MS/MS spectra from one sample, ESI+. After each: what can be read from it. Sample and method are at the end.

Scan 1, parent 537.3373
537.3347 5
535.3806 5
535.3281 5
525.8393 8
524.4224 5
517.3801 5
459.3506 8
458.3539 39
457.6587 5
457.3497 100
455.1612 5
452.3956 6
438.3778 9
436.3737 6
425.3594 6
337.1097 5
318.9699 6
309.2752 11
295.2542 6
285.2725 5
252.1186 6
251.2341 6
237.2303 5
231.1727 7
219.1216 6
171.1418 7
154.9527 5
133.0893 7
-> Ion formula probably C29H49N2O5S+. Estimated probability 0.58. Retention 450 s.
Peak formulas, by exact mass: m/z 219.1216 C10H19O5+; m/z 231.1727 C16H23O+; m/z 237.2303 C15H29N2+; m/z 251.2341 C17H31O+; m/z 252.1186 C13H18NO4+; m/z 309.2752 C20H37O2+; m/z 337.1097 C17H21O5S+; m/z 537.3347 C29H49N2O5S+ precursor
Ranked candidates for C29H48N2O5S [M+H]+: 37% CCCCCCCCCCCCCCCCCCC1CC(=O)N(c2ccc(NS(C)(=O)=O)c(O)c2)C1=O; 63% not listed

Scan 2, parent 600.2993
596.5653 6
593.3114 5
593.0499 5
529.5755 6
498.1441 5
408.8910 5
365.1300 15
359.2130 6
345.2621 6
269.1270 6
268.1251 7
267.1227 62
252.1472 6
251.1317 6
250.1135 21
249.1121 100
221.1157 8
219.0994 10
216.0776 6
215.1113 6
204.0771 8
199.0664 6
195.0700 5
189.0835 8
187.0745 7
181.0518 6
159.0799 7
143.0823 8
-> Ion formula probably C29H46NO12+. This scan alone may not settle the call. Estimated probability 0.76. Retention 159 s.
Peak formulas, by exact mass: m/z 159.0799 C11H11O+; m/z 187.0745 C12H11O2+; m/z 219.0994 C13H15O3+; m/z 221.1157 C13H17O3+; m/z 249.1121 C14H17O4+; m/z 267.1227 C14H19O5+; m/z 345.2621 C19H37O5+

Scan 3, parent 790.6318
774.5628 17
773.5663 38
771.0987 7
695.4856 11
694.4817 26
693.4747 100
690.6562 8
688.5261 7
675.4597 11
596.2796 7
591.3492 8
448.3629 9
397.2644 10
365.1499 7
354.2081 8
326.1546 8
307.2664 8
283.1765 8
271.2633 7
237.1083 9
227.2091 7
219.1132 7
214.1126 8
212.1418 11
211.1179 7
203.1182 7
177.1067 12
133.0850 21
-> Ion formula probably C44H89NO8P+. Retention 401 s.

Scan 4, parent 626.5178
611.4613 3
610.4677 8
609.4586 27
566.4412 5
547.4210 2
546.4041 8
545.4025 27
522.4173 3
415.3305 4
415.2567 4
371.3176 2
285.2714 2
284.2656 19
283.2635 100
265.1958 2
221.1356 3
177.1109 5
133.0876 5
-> Ion formula probably C33H72NO9+. Estimated probability 0.68. Retention 456 s.
Peak formulas, by exact mass: m/z 283.2635 C18H35O2+
Ranked candidates for C33H68O9 [M+NH4]+: 25% CCCCCCCCCCCCCCCCCOCCOCCOCCOCCOCCOCCOCCOCCO; 3% CCCCCCCCCCCCCCCCOCCOCCOCCOCCOCCOCCOCCOCCOC; 72% not listed

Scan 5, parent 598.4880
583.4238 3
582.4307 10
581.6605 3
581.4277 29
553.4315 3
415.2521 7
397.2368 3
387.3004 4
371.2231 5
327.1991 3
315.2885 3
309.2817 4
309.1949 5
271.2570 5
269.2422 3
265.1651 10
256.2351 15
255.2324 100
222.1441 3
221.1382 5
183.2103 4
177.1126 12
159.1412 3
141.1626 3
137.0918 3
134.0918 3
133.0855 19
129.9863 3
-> Ion formula probably C31H68NO9+. Estimated probability 0.61. Retention 418 s.
Peak formulas, by exact mass: m/z 183.2103 C13H27+; m/z 255.2324 C16H31O2+; m/z 265.1651 C12H25O6+; m/z 371.2231 C16H35O9+
Ranked candidates for C31H64O9 [M+NH4]+: 36% CCCCCCCCCCCCCOCCOCCOCCOCCOCCOCCOCCOCCOCC; 7% CCCCCCCCCCCCCCCOCCOCCOCCOCCOCCOCCOCCOCCO; 57% not listed

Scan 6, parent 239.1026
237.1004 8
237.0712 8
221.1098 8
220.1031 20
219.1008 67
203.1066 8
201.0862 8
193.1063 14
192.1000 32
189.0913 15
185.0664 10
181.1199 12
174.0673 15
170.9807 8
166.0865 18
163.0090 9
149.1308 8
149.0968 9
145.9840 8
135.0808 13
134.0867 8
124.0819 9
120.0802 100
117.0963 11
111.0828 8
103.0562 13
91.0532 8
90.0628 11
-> Ion formula probably C11H15N2O4+. Retention 162 s.

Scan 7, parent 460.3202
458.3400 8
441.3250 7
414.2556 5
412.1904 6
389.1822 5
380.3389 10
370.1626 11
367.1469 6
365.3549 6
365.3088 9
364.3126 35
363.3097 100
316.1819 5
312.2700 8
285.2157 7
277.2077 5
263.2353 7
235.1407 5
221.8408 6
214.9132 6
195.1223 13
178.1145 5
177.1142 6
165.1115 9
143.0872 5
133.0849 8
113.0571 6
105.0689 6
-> Ion formula probably C22H47NNaO7+. This ion alone may not settle the call. Estimated probability 0.64. Retention 384 s.
Peak formulas, by exact mass: m/z 105.0689 C8H9+; m/z 113.0571 C4H10NaO2+; m/z 133.0849 C6H13O3+; m/z 165.1115 C7H17O4+; m/z 195.1223 C8H19O5+; m/z 263.2353 C16H32NaO+; m/z 363.3097 C20H43O5+ (C2H4NNaO2 lost)

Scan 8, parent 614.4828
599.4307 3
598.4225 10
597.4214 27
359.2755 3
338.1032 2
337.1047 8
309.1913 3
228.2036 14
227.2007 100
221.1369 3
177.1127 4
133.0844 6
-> Ion formula probably C31H68NO10+. Estimated probability 0.64. Retention 377 s.
Peak formulas, by exact mass: m/z 133.0844 C6H13O3+; m/z 227.2007 C14H27O2+
Ranked candidates for C31H64O10 [M+NH4]+: 25% CCCCCCCCCCOCCOCCOCCOCCOCCOCCOCCOCCOCCOC(C)C; 75% not listed

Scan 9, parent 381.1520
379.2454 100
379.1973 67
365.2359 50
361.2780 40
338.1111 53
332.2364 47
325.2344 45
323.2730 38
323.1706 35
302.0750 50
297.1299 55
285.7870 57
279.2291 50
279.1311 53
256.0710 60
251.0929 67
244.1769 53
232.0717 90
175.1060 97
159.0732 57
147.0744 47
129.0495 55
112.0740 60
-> Ion formula probably C17H26NaO8+. This ion alone may not settle the call. Retention 327 s.

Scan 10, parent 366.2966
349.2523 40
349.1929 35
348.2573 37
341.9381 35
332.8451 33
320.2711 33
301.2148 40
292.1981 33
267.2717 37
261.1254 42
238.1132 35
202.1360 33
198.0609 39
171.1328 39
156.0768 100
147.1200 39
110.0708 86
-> Ion formula probably C20H41NNaO3+. This ion alone may not settle the call. Retention 292 s.

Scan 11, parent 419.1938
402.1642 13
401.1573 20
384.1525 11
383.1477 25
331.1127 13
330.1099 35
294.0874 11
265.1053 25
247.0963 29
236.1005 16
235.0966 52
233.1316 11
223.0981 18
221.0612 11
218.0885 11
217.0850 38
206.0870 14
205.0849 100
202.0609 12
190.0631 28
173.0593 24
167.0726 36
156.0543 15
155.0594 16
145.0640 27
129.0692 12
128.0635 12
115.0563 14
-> Likely metal adduct ion. Estimated probability 0.56. Retention 216 s.

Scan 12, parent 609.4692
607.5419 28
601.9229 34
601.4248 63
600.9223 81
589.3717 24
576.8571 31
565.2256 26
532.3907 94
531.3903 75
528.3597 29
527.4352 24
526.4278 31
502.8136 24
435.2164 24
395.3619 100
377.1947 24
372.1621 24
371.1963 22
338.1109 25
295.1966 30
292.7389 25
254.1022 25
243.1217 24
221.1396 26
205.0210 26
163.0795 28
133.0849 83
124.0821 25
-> Ion formula probably C34H66NaO7+. This ion alone may not settle the call. Retention 423 s.

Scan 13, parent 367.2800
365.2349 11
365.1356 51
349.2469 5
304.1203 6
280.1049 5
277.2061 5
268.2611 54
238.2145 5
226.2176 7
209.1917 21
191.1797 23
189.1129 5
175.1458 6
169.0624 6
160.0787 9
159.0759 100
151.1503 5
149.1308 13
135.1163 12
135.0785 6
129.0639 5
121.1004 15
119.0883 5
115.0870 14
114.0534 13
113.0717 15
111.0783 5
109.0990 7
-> Ion formula probably C20H40NaO4+. This ion alone may not settle the call. Retention 313 s.

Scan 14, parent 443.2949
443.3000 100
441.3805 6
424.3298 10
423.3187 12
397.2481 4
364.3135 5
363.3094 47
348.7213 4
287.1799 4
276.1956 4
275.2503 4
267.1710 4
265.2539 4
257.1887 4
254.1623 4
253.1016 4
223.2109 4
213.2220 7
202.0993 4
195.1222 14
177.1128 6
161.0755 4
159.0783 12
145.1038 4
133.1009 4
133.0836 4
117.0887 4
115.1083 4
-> Ion formula probably C22H44NaO7+. This ion alone may not settle the call. Estimated probability 0.71. Retention 383 s.
Peak formulas, by exact mass: m/z 117.0887 C6H13O2+; m/z 133.0836 C6H13O3+; m/z 133.1009 C10H13+; m/z 177.1128 C8H17O4+; m/z 195.1222 C8H19O5+; m/z 213.2220 C14H29O+; m/z 265.2539 C18H33O+; m/z 287.1799 C13H28NaO5+; m/z 363.3094 C20H43O5+ (C2HNaO2 lost); m/z 443.3000 C22H44NaO7+ precursor

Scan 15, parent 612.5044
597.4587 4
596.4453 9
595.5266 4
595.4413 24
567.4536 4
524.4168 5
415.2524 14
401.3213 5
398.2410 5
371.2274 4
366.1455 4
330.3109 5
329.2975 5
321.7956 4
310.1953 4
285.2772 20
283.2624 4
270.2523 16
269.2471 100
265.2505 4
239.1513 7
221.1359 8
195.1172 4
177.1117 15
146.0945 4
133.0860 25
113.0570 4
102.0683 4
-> Ion formula probably C32H70NO9+. Estimated probability 0.69. Retention 438 s.
Peak formulas, by exact mass: m/z 269.2471 C17H33O2+; m/z 285.2772 C18H37O2+; m/z 371.2274 C16H35O9+; m/z 524.4168 C27H58NO8+ (C5H12O lost)
Ranked candidates for C32H66O9 [M+NH4]+: 44% CCCCCCCCCCCCCCCCOCCOCCOCCOCCOCCOCCOCCOCCO; 56% not listed

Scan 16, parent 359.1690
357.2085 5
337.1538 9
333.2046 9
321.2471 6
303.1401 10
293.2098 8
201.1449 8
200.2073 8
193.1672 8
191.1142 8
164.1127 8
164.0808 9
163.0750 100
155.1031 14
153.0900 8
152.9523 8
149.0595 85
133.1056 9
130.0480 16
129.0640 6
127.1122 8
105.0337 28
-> Ion formula probably C17H27O8+. This ion alone may not settle the call. Estimated probability 0.74. Retention 326 s.
Peak formulas, by exact mass: m/z 105.0337 C7H5O+; m/z 127.1122 C8H15O+; m/z 149.0595 C9H9O2+; m/z 153.0900 C9H13O2+; m/z 163.0750 C10H11O2+; m/z 303.1401 C14H23O7+ (C3H4O lost)

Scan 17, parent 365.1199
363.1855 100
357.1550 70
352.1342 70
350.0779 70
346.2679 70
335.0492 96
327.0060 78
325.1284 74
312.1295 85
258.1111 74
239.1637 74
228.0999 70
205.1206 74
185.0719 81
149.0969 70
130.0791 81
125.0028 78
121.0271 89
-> Ion formula probably C16H22NaO8+. This ion alone may not settle the call. Retention 283 s.

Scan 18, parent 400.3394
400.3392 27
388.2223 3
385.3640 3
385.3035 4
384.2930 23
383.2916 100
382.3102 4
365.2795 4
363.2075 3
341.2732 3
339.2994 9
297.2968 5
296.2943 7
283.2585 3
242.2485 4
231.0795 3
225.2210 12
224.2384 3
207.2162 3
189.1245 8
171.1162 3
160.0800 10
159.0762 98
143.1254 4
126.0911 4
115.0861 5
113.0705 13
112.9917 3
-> Ion formula probably C23H46NO4+. This scan alone may not settle the call. Much of the strong signal is not assigned to this ion. Retention 352 s.

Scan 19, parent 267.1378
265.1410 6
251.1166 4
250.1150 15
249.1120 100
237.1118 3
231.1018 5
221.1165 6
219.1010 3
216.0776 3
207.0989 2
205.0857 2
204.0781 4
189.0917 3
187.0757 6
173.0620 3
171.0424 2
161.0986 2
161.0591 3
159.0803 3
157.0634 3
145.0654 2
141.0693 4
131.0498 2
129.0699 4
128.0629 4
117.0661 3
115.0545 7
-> Likely metal adduct ion. Estimated probability 0.64. Retention 160 s.

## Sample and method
Organism or sample type: Homo sapiens
Mass spectrometer: maXis
Material: skin swab
Dataset: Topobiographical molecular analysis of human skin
